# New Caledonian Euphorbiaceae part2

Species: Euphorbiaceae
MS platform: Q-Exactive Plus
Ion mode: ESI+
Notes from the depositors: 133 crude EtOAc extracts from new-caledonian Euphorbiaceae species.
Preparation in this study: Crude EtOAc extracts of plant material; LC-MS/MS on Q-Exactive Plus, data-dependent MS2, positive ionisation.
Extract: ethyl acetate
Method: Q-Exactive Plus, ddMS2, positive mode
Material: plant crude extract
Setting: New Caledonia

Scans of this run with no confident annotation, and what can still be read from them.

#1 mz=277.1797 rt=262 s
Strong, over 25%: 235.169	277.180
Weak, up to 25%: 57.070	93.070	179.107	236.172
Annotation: By mass alone: 57.070 C4H9+. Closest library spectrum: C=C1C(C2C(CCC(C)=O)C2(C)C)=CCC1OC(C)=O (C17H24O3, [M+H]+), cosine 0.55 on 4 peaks; too weak to name it.

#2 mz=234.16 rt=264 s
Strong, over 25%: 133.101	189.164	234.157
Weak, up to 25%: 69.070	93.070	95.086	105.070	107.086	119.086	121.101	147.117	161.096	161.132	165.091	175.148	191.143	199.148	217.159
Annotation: By mass alone: 161.132 C12H17+, 147.117 C11H15+, 119.086 C9H11+, 107.086 C8H11+, 105.070 C8H9+, 95.086 C7H11+, 93.070 C7H9+, 69.070 C5H9+.

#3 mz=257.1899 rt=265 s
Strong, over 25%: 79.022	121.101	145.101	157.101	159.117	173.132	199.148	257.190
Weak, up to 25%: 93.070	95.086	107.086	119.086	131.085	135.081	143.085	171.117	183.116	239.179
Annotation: By mass alone: 173.132 C13H17+, 171.117 C13H15+, 159.117 C12H15+, 157.101 C12H13+, 145.101 C11H13+, 135.081 C9H11O+, 131.085 C10H11+, 119.086 C9H11+, 107.086 C8H11+, 95.086 C7H11+, 93.070 C7H9+.

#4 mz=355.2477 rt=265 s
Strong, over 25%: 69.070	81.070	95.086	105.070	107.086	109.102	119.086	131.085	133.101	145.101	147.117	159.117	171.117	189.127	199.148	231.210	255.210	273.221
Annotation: By mass alone: 147.117 C11H15+, 145.101 C11H13+, 131.085 C10H11+, 119.086 C9H11+, 109.102 C8H13+, 107.086 C8H11+, 105.070 C8H9+, 95.086 C7H11+, 81.070 C6H9+, 69.070 C5H9+.

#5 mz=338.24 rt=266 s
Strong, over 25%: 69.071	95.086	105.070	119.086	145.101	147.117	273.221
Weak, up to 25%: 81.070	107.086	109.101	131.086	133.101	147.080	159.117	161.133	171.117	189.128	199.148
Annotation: Ion C20H33O4+, likely [M+H]+ of C20H32O4; structure open. What was isolated is the M+1 isotope of that ion.

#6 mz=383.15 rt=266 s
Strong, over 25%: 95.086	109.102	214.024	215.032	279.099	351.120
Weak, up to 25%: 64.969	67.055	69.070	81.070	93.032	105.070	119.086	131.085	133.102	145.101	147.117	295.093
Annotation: By mass alone: 147.117 C11H15+, 145.101 C11H13+, 131.085 C10H11+, 119.086 C9H11+, 109.102 C8H13+, 105.070 C8H9+, 95.086 C7H11+, 81.070 C6H9+, 69.070 C5H9+, 67.055 C5H7+.

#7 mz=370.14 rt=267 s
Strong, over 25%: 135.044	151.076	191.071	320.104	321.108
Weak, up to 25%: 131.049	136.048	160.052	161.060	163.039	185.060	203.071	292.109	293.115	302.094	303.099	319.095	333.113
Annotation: No confident match or formula.

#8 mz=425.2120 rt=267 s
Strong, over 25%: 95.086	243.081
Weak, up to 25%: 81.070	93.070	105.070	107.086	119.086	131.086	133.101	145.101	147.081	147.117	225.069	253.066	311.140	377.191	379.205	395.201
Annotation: By mass alone: 147.117 C11H15+, 145.101 C11H13+, 131.086 C10H11+, 119.086 C9H11+, 107.086 C8H11+, 105.070 C8H9+, 95.086 C7H11+, 93.070 C7H9+, 81.070 C6H9+.
